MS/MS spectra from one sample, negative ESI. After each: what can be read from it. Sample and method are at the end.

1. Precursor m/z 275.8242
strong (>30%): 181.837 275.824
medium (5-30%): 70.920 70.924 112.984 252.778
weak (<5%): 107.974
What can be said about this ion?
Likely inorganic or metal-containing ion. A better scan would help confirm this. Retention time: 32.1 min. Collision energy 21.5.

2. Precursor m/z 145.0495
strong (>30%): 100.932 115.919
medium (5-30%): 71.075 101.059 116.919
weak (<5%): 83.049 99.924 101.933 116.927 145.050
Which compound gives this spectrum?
Likely inorganic or metal-containing ion. The spectrum may be mixed. Retention time: 32.1 min. Collision energy 21.5.

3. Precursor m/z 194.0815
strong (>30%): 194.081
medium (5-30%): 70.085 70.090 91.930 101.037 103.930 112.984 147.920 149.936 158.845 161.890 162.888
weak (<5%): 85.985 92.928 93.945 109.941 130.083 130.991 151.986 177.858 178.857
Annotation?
Likely inorganic or metal-containing ion. A better scan would help confirm this. The spectrum may be mixed. Retention time: 32.1 min. Collision energy 21.5.

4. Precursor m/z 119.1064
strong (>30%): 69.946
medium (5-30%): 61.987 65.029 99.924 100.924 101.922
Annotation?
Likely inorganic or metal-containing ion. A better scan would help confirm this. The spectrum may be mixed. Retention time: 32.0 min. Collision energy 21.5.

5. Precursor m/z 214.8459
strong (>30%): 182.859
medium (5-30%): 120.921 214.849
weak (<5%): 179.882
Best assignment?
Likely inorganic or metal-containing ion. A better scan would help confirm this. The spectrum may be mixed. Retention time: 32.1 min. Collision energy 21.5.

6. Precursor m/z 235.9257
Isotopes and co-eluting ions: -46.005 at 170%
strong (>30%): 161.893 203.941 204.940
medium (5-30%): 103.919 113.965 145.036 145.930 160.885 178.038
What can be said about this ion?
Likely inorganic or metal-containing ion. Retention time: 32.1 min. Collision energy 21.5.

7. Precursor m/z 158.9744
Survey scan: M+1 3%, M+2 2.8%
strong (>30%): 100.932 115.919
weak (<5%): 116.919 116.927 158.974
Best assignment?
Likely inorganic or metal-containing ion. Retention time: 32.1 min. Collision energy 21.5.

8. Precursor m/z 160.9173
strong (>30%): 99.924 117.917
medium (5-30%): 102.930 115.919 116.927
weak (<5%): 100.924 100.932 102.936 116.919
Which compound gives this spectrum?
Likely inorganic or metal-containing ion. The spectrum may be mixed. Retention time: 32.1 min. Collision energy 21.5.

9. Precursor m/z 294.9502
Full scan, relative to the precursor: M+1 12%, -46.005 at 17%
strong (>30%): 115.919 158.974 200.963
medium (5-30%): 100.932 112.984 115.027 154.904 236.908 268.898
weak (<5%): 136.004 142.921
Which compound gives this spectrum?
Likely inorganic or metal-containing ion. Retention time: 32.1 min. Collision energy 21.5.

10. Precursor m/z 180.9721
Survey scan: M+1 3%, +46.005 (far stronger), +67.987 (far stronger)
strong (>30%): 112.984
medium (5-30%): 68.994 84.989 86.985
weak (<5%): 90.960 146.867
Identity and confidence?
Likely inorganic or metal-containing ion. Retention time: 32.1 min. Collision energy 21.5.

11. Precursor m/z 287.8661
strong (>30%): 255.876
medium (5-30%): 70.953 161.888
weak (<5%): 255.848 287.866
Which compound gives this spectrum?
Likely inorganic or metal-containing ion. A better scan would help confirm this. Retention time: 32.1 min. Collision energy 21.5.

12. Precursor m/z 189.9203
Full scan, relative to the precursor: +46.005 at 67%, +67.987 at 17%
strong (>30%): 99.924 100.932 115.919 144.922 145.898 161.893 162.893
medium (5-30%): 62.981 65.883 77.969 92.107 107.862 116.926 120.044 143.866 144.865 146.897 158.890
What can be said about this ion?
Likely inorganic or metal-containing ion. Retention time: 32.1 min. Collision energy 21.5.

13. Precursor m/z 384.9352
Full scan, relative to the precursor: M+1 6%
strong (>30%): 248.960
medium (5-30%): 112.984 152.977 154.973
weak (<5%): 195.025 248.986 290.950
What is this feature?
Likely inorganic or metal-containing ion. Retention time: 32.1 min. Collision energy 21.5.

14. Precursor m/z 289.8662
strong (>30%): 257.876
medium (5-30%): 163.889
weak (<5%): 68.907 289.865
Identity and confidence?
Likely inorganic or metal-containing ion. A better scan would help confirm this. Retention time: 32.1 min. Collision energy 21.5.

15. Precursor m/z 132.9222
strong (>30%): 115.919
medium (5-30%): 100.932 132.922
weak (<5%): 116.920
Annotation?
Likely inorganic or metal-containing ion. A better scan would help confirm this. Retention time: 32.1 min. Collision energy 21.5.

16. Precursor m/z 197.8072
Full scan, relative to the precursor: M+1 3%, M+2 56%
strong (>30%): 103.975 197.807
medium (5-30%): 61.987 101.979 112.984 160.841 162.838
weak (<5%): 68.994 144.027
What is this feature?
Likely inorganic or metal-containing ion. Retention time: 32.1 min. Collision energy 21.5.

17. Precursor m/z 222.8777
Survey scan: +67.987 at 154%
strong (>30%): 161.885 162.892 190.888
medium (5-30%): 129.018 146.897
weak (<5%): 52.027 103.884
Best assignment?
Likely inorganic or metal-containing ion. Retention time: 32.1 min. Collision energy 21.5.

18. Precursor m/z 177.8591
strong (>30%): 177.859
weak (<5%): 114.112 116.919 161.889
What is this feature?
Likely inorganic or metal-containing ion. A better scan would help confirm this. Retention time: 32.1 min. Collision energy 21.5.

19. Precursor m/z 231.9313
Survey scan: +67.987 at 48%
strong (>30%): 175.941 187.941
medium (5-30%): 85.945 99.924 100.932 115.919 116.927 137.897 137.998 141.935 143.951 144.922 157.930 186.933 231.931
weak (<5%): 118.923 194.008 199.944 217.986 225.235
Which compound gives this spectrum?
Likely inorganic or metal-containing ion. Retention time: 32.1 min. Collision energy 21.5.

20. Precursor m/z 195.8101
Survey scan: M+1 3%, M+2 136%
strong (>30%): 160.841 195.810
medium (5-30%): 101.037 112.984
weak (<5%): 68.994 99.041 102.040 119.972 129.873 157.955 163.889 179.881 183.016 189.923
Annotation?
Likely inorganic or metal-containing ion. Retention time: 32.1 min. Collision energy 21.5.

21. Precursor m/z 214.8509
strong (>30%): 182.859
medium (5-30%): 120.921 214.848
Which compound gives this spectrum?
Likely inorganic or metal-containing ion. A better scan would help confirm this. The spectrum may be mixed. Retention time: 32.1 min. Collision energy 21.5.

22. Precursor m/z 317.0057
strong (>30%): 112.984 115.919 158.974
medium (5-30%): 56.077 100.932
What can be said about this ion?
Likely inorganic or metal-containing ion. A better scan would help confirm this. Retention time: 32.1 min. Collision energy 21.5.

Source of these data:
Sample origin: Solanum lycopersicum
Mass spectrometer: Thermo Q Exactive Plus Orbitrap
Preparation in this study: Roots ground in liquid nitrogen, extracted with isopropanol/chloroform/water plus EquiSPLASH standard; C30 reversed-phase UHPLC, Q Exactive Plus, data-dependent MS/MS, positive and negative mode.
This injection: method: C30 reversed phase, negative mode; strain: Moneymaker; material: roots; extract: isopropanol/chloroform/methanol lipid extraction; treatment: hypoxia (48 h waterlogging)
Project: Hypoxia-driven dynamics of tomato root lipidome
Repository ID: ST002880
